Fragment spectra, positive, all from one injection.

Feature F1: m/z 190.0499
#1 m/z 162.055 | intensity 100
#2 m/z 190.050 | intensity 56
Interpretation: C10H8NO3+; most likely C10H7NO3 as [M+H]+. No structure assigned. Confidence 0.88. Retention 3.1 min.
Possible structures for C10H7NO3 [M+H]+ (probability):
  0.41 Kynurenic acid, O=C(O)c1cc(=O)c2ccccc2[nH]1
  0.06 (8-hydroxyquinolin-2-yl) formate, O=COc1ccc2cccc(O)c2n1
  0.03 4-acetyl-1,3-benzoxazole-2-carbaldehyde, CC(=O)c1cccc2oc(C=O)nc12
  0.50 not listed
Peak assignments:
  162.055 C9H8NO2+ (CO lost)
  190.050 C10H8NO3+ (precursor)

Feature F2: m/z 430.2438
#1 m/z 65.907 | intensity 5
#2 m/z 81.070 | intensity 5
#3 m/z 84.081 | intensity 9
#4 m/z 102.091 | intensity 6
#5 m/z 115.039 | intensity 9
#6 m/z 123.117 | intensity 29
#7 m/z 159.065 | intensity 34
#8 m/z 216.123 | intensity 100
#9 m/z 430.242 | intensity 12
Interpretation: Likely COC(=O)CCC(=O)OCCN1C(C)(C)CC(OC(=O)CCC(=O)OC)CC1(C)C (C21H35NO8, [M+H]+). Class: Carboxylic acids and derivatives. Confidence 0.77. Retention 3.1 min.
Possible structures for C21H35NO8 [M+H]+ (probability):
  0.77 COC(=O)CCC(=O)OCCN1C(C)(C)CC(OC(=O)CCC(=O)OC)CC1(C)C
  0.23 not listed
Peak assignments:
  81.070 C6H9+
  84.081 C5H10N+ tetrahydropyridinium (piperidine type)
  102.091 C5H12NO+
  115.039 C5H7O3+ from *C(=O)CCC(=O)OC
  123.117 C9H15+
  159.065 C7H11O4+ from *CCOC(=O)CCC(=O)OC
  216.123 C10H18NO4+
  430.242 C21H36NO8+ (precursor)

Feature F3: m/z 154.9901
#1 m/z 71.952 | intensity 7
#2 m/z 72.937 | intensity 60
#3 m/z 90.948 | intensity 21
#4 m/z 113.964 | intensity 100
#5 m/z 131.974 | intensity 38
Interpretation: Likely inorganic or metal-containing ion. Confidence 0.80. Retention 3.2 min.

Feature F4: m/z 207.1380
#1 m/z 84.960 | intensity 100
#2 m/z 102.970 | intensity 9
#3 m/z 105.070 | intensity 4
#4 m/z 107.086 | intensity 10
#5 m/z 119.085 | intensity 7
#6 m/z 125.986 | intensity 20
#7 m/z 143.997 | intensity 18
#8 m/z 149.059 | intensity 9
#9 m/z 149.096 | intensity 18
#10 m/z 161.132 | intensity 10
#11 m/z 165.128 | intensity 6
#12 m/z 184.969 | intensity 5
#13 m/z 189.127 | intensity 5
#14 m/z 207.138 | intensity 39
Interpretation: Ion formula probably C13H19O2+. Much of the strong signal is not assigned to this ion. Retention 3.2 min.

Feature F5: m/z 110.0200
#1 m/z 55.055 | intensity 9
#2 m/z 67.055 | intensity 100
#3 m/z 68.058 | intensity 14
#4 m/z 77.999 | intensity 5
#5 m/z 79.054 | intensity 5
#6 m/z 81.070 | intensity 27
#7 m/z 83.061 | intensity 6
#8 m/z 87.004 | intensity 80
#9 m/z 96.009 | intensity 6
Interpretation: Likely magnesium adduct ion: MgC2H4N3O+. This scan alone may not settle the call. Confidence 0.90. Retention 3.3 min.

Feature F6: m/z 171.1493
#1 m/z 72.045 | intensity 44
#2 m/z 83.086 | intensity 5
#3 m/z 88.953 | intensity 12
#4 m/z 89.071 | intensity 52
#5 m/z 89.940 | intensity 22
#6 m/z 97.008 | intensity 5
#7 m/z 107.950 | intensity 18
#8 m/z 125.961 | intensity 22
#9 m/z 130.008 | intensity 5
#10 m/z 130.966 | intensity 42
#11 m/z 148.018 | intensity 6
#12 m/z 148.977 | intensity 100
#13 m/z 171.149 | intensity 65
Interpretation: Ion formula probably C9H19N2O+. Much of the strong signal is not assigned to this ion. Retention 3.2 min.

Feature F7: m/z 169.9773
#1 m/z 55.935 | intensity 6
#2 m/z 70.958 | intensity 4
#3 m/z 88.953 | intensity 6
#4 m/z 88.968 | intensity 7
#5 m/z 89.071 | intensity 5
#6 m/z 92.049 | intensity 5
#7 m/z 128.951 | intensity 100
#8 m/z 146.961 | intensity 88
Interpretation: Likely inorganic or metal-containing ion. Confidence 0.80. Retention 3.3 min.

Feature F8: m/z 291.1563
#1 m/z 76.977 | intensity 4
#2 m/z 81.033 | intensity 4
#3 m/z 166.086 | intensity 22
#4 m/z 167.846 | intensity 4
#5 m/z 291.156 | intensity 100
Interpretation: Ion formula probably C15H24NaO4+. This scan alone may not settle the call. Retention 3.2 min.

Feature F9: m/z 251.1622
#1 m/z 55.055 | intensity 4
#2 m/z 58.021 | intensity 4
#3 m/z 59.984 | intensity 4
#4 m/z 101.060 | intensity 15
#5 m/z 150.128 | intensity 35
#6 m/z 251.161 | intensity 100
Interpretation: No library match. No formula scored well. Low-mass fragments fit 101.060 C5H9O2+, 55.055 C4H7+. Retention 2.9 min.

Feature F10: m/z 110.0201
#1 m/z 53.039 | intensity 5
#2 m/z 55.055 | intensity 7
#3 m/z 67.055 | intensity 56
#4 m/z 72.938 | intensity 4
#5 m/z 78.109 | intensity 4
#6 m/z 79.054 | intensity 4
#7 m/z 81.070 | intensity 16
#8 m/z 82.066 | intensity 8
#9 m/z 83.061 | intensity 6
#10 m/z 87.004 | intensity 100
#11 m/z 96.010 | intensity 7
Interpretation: Likely magnesium adduct ion: MgC2H4N3O+. This scan alone may not settle the call. Confidence 0.90. Retention 3.0 min.

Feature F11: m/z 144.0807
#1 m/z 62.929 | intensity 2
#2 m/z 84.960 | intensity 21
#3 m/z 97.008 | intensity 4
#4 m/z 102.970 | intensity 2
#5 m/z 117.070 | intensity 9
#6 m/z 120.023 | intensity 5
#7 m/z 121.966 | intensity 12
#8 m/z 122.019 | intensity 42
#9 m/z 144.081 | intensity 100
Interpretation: Ion formula C10H10N+; adduct and structure open. May be an in-source fragment. Retention 3.2 min.

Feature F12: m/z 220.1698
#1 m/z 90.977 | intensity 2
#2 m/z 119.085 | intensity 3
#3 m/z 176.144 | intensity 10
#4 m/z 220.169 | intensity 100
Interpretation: C14H22NO+; most likely C14H21NO as [M+H]+. No structure assigned. Confidence 0.79. Retention 3.1 min.
Possible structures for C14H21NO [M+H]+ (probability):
  0.07 C=C1CC2C(=O)CCC3(CC)CCCN1C23
  0.05 CC(=O)C1C2C(CN1C)C1CCC2C12CC2
  0.88 not listed
Peak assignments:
  119.085 C9H11+ (C5H11NO lost)
  176.144 C12H18N+ (C2H4O lost)
  220.169 C14H22NO+ (precursor)

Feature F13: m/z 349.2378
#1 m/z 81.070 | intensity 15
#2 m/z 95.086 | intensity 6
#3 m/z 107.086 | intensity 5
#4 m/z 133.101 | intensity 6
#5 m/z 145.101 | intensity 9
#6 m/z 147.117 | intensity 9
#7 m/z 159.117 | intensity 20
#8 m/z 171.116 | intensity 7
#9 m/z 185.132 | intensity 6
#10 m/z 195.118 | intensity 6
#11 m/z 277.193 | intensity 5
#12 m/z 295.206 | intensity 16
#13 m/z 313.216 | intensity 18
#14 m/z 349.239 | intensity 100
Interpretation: C21H33O4+; most likely C21H32O4 as [M+H]+. No structure assigned. Confidence 0.89. Retention 2.9 min.
Possible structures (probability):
  0.30 17alpha,21-Dihydroxypregnenolone, CC12CCC(O)CC1=CCC1C2CCC2(C)C1CCC2(O)C(=O)CO as [M+H]+
  0.09 5beta-dihydrocorticosterone, CC12CC(O)C3C(CCC4CC(=O)CCC43C)C1CCC2C(=O)CO as [M+H]+
  0.07 CC12CCC(O)CC1CCC1C2C(O)CC2(C)C1CCC2(O)C(=O)CO as [M+H-H2O]+
  0.04 C#CC1(O)C(O)CC2C3C(O)CC4CC(O)CCC4(C)C3CCC21C as [M+H]+
  0.04 C#CC1(O)C(O)CC2C3CCC4C(O)C(O)CCC4(C)C3CCC21C as [M+H]+
  0.46 not listed
Peak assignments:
  81.070 C6H9+
  95.086 C7H11+
  107.086 C8H11+
  133.101 C10H13+
  145.101 C11H13+
  147.117 C11H15+
  159.117 C12H15+ (C9H18O4 lost)
  171.116 C13H15+ (C8H18O4 lost)
  185.132 C14H17+ (C7H16O4 lost)
  295.206 C21H27O+ (3 H2O lost)
  313.216 C21H29O2+ (2 H2O lost)
  349.239 C21H33O4+ (precursor)

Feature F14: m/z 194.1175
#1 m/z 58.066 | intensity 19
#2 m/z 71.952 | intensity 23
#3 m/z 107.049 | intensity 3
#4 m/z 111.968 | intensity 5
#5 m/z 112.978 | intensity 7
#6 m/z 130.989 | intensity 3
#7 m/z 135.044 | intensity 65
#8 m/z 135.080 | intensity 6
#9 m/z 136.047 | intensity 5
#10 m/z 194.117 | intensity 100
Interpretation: C11H16NO2+; most likely C11H16NO2 as [M]+. No structure assigned. Confidence 0.81. Retention 3.2 min.
Possible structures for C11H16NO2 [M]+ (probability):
  0.48 (4-carboxyphenyl)methyl-trimethylazanium, C[N+](C)(C)Cc1ccc(C(=O)O)cc1
  0.03 (3-carboxyphenyl)methyl-trimethylazanium, C[N+](C)(C)Cc1cccc(C(=O)O)c1
  0.49 not listed
Peak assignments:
  58.066 C3H8N+ (C8H8O2 lost)
  107.049 C7H7O+ (C4H9NO lost)
  135.044 C8H7O2+ (C3H9N lost)
  135.080 C9H11O+ (C2H5NO lost)
  194.117 C11H16NO2+ (precursor)

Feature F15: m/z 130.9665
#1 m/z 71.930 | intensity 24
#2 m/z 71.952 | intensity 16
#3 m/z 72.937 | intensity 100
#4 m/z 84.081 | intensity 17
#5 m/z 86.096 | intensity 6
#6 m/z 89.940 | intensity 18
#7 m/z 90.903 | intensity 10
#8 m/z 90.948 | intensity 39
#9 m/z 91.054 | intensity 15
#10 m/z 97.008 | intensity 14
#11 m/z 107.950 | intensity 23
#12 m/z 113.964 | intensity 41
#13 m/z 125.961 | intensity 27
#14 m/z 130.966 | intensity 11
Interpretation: Likely inorganic or metal-containing ion. Confidence 0.80. Retention 2.9 min.

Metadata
Species: Rattus norvegicus
MS platform: Q Exactive
Setting: site MI
Method: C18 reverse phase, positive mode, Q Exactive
Extract: 50% MeOH
Material: cecum
Dataset: CMI - SEED - Cecum Metabolomics
Accession: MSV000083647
